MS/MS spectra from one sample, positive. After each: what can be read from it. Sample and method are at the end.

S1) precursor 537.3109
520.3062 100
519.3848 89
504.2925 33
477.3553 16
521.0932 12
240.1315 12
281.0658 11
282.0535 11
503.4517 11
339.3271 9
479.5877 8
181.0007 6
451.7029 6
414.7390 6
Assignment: Tentative composition C31H47NaO4P+. Another ion of the same compound would help confirm this. tR 1895 s.

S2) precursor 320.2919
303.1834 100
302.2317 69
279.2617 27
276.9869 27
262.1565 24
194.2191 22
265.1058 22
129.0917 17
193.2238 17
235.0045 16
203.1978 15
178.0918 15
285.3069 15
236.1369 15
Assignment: Tentative composition C19H39NNaO+. Another ion of the same compound would help confirm this. Some main peaks are unassigned, so the spectrum may be mixed. tR 1901 s.

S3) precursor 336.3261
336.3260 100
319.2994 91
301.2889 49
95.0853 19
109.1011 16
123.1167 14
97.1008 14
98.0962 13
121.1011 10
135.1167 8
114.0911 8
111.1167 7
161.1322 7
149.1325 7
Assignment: Composition C22H42NO+; not identified further. Confidence 0.99. tR 1906 s.
Assigned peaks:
  336.3260: precursor
  319.2994: C22H39O+
  301.2889: C22H37+
  161.1322: C12H17+
  149.1325: C11H17+
  135.1167: C10H15+
  123.1167: C9H15+
  121.1011: C9H13+
  114.0911: C6H12NO+
  111.1167: C8H15+
  109.1011: C8H13+
  98.0962: C6H12N+
  97.1008: C7H13+
  95.0853: C7H11+

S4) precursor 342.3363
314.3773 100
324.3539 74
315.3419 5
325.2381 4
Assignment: Tentative composition C21H44NO2+. This scan alone may not settle the call. Some main peaks are unassigned, so the spectrum may be mixed. tR 1908 s.

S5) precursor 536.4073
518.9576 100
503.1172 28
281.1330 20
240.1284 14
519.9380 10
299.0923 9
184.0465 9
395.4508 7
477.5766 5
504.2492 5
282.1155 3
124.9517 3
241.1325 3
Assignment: Composition C28H59NO6P+; not identified further. This scan alone may not settle the call. tR 1910 s.

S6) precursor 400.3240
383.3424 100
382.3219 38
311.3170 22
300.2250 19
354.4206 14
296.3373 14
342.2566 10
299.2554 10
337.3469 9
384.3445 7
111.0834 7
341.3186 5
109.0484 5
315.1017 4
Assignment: Composition C23H46NO2S+; not identified further. This scan alone may not settle the call. Some main peaks are unassigned, so the spectrum may be mixed. tR 1920 s.

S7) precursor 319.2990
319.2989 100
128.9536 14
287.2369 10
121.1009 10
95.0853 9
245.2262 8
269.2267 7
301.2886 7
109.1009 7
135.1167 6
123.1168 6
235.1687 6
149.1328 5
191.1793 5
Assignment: Tentative composition C22H39O+. Confidence 0.53. tR 1920 s.
Assigned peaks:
  319.2989: precursor
  301.2886: C22H37+
  245.2262: C18H29+
  191.1793: C14H23+
  149.1328: C11H17+
  135.1167: C10H15+
  123.1168: C9H15+
  121.1009: C9H13+
  109.1009: C8H13+
  95.0853: C7H11+

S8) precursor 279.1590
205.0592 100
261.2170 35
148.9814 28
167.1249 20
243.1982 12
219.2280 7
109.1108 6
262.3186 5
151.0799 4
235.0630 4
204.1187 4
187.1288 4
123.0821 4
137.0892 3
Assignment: Composition C16H23O4+; not identified further. This scan alone may not settle the call. Some main peaks are unassigned, so the spectrum may be mixed. tR 1924 s.

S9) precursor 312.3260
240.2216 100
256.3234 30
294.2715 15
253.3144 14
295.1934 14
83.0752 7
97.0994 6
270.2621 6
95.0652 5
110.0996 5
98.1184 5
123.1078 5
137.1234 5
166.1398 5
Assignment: Tentative composition C20H42NO+. This scan alone may not settle the call. Some main peaks are unassigned, so the spectrum may be mixed. tR 1925 s.

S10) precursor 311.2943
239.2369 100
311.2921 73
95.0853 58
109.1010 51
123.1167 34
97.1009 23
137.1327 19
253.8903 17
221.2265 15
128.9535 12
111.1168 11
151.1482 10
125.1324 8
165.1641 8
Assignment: Tentative formulas, best first: C20H39O2+ (score 0.87, explains 82%). If right, neutral C20H38O2, [M+H]+. Under C20H39O2+: fragment formulas: 239.2369 C16H31O+, 221.2265 C16H29+, 165.1641 C12H21+, 151.1482 C11H19+, 137.1327 C10H17+, 125.1324 C9H17+, 123.1167 C9H15+, 111.1168 C8H15+, 109.1010 C8H13+, 97.1009 C7H13+, 95.0853 C7H11+. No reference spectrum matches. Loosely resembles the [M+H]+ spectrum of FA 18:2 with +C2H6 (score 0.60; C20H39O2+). tR 1925 s.

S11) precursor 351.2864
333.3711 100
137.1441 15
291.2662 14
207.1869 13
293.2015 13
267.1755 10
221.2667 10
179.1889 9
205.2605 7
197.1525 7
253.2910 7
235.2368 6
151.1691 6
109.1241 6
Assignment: Tentative composition C20H40NaO3+. Another ion of the same compound would help confirm this. Some main peaks are unassigned, so the spectrum may be mixed. tR 1928 s.

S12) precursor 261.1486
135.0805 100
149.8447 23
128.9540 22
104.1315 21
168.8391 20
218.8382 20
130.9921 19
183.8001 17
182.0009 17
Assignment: Tentative composition C16H21O3+. This scan alone may not settle the call. tR 1937 s.

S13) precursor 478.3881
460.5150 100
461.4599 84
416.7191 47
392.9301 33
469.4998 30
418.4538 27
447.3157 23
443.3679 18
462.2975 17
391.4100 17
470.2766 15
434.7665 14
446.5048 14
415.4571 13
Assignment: Tentative composition C29H52NO4+. Some main peaks are unassigned, so the spectrum may be mixed. tR 1942 s.

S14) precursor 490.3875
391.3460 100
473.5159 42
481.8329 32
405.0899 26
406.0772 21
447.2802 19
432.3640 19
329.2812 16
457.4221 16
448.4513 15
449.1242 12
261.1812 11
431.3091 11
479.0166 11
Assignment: Tentative composition C30H52NO4+. This scan alone may not settle the call. tR 1946 s.

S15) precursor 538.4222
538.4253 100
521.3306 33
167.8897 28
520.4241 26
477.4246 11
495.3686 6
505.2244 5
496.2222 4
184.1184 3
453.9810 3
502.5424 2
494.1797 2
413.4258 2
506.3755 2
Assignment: Composition C28H61NO6P+; not identified further. This scan alone may not settle the call. tR 1950 s.

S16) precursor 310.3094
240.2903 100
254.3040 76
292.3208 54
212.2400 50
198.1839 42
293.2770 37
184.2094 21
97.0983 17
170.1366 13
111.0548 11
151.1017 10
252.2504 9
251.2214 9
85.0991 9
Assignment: Composition C20H40NO+; not identified further. This scan alone may not settle the call. Some main peaks are unassigned, so the spectrum may be mixed. tR 1953 s.

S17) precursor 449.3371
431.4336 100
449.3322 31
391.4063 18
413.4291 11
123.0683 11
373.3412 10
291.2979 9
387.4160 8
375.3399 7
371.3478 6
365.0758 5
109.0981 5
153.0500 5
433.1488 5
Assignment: Tentative composition C26H45N2O4+. This scan alone may not settle the call. Some main peaks are unassigned, so the spectrum may be mixed. tR 1959 s.

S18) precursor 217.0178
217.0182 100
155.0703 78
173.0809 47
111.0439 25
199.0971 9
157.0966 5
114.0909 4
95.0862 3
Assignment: Fragments with one fitting formula: 111.0439 C6H7O2+. Formula: undetermined. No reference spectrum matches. tR 1960 s.

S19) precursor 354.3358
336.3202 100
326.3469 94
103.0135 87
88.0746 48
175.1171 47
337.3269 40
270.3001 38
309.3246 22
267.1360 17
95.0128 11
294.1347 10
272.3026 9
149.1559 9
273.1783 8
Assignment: Tentative composition C22H44NO2+. tR 1964 s.

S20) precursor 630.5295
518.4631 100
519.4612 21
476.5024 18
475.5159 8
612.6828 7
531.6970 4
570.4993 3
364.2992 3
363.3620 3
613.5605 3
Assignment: Likely inorganic or metal-containing ion. This scan alone may not settle the call. Confidence 0.78. tR 1966 s.

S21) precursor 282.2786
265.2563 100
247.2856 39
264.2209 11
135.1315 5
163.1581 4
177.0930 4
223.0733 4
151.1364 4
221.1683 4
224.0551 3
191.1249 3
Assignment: Tentative composition C18H36NO+. Some main peaks are unassigned, so the spectrum may be mixed. tR 1970 s.

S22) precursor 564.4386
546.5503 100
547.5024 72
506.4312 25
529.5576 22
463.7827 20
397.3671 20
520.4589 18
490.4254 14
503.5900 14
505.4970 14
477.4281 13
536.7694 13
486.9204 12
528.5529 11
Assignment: Composition C30H63NO6P+; not identified further. This scan alone may not settle the call. Some main peaks are unassigned, so the spectrum may be mixed. tR 1972 s.

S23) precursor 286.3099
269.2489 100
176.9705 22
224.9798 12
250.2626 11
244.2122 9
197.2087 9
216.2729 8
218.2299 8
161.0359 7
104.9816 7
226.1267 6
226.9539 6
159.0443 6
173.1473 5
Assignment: Tentative composition C18H40NO+. Some main peaks are unassigned, so the spectrum may be mixed. tR 1973 s.

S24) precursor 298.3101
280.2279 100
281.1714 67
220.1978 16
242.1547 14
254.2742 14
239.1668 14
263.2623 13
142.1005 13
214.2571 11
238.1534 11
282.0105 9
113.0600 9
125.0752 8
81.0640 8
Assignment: Tentative composition C19H40NO+. tR 1975 s.

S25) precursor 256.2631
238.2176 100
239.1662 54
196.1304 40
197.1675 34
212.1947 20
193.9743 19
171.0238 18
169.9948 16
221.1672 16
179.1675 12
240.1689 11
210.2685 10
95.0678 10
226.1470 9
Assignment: Tentative composition C16H34NO+. Some main peaks are unassigned, so the spectrum may be mixed. tR 1978 s.

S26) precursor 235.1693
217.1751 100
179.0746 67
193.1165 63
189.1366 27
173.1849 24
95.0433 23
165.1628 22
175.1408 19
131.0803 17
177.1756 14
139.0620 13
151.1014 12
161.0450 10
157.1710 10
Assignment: Tentative composition C15H23O2+. This scan alone may not settle the call. Some main peaks are unassigned, so the spectrum may be mixed. tR 1979 s.

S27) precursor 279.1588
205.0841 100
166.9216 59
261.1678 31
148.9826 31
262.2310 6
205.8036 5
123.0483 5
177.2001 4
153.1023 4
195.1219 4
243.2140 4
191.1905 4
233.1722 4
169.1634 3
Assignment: Composition C16H23O4+; not identified further. This scan alone may not settle the call. Some main peaks are unassigned, so the spectrum may be mixed. tR 1985 s.

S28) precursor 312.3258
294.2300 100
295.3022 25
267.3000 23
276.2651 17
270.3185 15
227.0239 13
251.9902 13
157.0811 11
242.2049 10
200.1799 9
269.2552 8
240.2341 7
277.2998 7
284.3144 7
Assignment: Tentative composition C20H42NO+. Some main peaks are unassigned, so the spectrum may be mixed. tR 1986 s.

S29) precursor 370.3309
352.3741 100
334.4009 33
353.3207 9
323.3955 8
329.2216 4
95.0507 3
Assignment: Composition C22H44NO3+; not identified further. This scan alone may not settle the call. Some main peaks are unassigned, so the spectrum may be mixed. tR 1987 s.

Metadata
Sample origin: Homo sapiens
Mass spectrometer: LTQ Orbitrap Velos
Time: 0 hours
Material: Calu-3 2B4 cells
Treatment: mock infection
Method: lipidomics, positive mode
Project: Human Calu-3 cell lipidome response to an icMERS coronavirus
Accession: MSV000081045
